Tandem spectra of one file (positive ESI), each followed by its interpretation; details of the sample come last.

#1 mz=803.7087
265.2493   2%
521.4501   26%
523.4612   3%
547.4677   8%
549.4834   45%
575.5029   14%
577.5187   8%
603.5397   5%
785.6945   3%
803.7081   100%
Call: Tentative composition C51H95O6+. tR 10.1 min.
Peaks: m/z 547.4677 C35H63O4+ | m/z 549.4834 C35H65O4+ | m/z 575.5029 C37H67O4+ | m/z 577.5187 C37H69O4+ | m/z 803.7081 C51H95O6+ (precursor)

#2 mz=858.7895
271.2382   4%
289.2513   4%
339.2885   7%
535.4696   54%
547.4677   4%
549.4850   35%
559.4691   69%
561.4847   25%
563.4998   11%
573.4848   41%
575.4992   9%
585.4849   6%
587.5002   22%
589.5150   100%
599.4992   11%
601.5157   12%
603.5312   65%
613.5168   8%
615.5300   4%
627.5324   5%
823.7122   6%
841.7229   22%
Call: Tentative composition C55H104NO5+. tR 10.2 min.
Peaks: m/z 289.2513 C20H33O+ | m/z 339.2885 C21H39O3+ | m/z 535.4696 C34H63O4+ | m/z 547.4677 C35H63O4+ | m/z 549.4850 C35H65O4+ | m/z 559.4691 C36H63O4+ | m/z 561.4847 C36H65O4+ | m/z 563.4998 C36H67O4+ | m/z 573.4848 C37H65O4+ | m/z 575.4992 C37H67O4+ | m/z 587.5002 C38H67O4+ | m/z 589.5150 C38H69O4+ | m/z 601.5157 C39H69O4+ | m/z 603.5312 C39H71O4+ | m/z 615.5300 C40H71O4+

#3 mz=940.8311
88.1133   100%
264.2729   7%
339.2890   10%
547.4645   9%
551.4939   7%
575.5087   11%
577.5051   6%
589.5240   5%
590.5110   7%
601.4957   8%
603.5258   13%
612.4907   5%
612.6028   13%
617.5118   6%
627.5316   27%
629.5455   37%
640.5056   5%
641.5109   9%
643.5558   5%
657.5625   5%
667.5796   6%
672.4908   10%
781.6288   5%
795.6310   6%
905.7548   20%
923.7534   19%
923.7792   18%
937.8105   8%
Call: Composition C60H110NO6+; not identified further. This scan alone may not settle the call. tR 10.2 min.

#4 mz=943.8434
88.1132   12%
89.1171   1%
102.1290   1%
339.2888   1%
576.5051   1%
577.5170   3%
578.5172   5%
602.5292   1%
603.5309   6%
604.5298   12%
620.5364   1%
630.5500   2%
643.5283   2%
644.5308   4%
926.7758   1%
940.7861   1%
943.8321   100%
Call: Tentative composition C59H111N2O6+. This ion alone may not settle the call. tR 10.2 min.
Peaks: m/z 339.2888 C21H39O3+ | m/z 604.5298 C38H70NO4+ | m/z 643.5283 C41H71O5+ | m/z 943.8321 C59H111N2O6+ (precursor)

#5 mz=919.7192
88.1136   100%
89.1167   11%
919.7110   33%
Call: Tentative composition C57H100KO6+. This ion alone may not settle the call. tR 10.3 min.

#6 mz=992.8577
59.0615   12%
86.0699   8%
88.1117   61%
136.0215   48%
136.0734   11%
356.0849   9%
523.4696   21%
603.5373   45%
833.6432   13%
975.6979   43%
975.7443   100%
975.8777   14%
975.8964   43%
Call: Tentative composition C64H114NO6+. This scan alone may not settle the call. tR 10.3 min.

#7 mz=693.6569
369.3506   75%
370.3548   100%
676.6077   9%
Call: Tentative composition C48H85O2+. tR 10.8 min.

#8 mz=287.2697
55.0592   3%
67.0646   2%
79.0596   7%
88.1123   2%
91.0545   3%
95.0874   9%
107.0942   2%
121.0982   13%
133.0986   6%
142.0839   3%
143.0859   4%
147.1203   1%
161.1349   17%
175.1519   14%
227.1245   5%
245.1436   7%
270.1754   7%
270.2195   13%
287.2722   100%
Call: Fragments with one fitting formula: 88.1123 C5H14N+. Formula: undetermined. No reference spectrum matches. tR 10.9 min.

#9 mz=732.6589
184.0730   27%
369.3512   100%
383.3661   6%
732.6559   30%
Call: A weak lead: CE 23:4, C50H82O2, [M+NH4]+. tR 10.9 min.
Peaks: m/z 369.3512 C27H45+ | m/z 383.3661 C28H47+ | m/z 732.6559 C50H86NO2+ (precursor)

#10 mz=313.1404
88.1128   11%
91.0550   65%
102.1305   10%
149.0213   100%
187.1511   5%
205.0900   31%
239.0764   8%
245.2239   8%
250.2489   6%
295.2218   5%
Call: Fragments with one fitting formula: 91.0550 C7H7+, 88.1128 C5H14N+. Formula: undetermined. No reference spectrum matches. tR 11.2 min.

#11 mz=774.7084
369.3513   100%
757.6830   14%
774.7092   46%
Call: A weak lead: CE 26:4, C53H88O2, [M+NH4]+. tR 11.4 min.
Peaks: m/z 369.3513 C27H45+ | m/z 757.6830 C53H89O2+ | m/z 774.7092 C53H92NO2+ (precursor)

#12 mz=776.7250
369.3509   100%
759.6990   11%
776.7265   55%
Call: A weak lead: CE 26:3, C53H90O2, [M+NH4]+. tR 11.7 min.
Peaks: m/z 369.3509 C27H45+ | m/z 759.6990 C53H91O2+ | m/z 776.7265 C53H94NO2+ (precursor)

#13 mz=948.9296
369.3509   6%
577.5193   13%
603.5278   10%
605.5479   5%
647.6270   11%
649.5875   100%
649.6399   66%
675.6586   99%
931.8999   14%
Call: Tentative composition C61H122NO5+. This scan alone may not settle the call. tR 12.1 min.

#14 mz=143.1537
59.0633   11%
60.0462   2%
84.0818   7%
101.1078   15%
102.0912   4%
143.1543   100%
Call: C8H19N2+; most likely C8H18N2 as [M+H]+. No structure assigned. tR 12.1 min.

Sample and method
Species: Homo sapiens
Sample: medium: delipidated serum DMEM; time: 24 h; treatment: oleic acid 200 uM; material: cultured hepatoma cells; method: positive mode QTOF lipidomics; genotype: GCKR P446L overexpression; strain: HuH-7 Lok
Title: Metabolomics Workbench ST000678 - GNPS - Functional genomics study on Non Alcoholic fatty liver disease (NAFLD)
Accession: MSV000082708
